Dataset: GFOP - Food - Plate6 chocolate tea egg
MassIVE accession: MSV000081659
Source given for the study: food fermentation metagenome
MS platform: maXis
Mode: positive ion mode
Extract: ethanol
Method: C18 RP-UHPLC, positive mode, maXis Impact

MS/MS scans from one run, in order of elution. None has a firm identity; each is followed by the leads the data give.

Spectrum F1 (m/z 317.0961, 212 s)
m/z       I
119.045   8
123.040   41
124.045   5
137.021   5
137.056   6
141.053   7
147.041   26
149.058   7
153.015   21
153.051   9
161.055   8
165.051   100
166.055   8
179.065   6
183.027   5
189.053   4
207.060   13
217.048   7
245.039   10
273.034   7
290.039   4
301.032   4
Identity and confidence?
Formula candidates: C10H18N2NaO8+ (90% of fragment height).

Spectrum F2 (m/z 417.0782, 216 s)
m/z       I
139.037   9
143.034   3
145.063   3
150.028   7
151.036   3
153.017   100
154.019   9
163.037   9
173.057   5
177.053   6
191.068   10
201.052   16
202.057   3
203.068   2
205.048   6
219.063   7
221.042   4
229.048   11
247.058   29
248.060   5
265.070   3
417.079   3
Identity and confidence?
Best ion formula, uncertain: C20H17O10+. This scan alone may not settle the call. (p = 0.67)

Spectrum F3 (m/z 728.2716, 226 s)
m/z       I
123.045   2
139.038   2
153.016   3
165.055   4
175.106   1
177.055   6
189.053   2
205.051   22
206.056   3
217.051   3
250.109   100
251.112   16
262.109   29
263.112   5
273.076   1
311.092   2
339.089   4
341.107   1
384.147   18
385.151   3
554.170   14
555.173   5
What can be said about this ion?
Formula candidates: C40H42NO12+ (100% of fragment height).
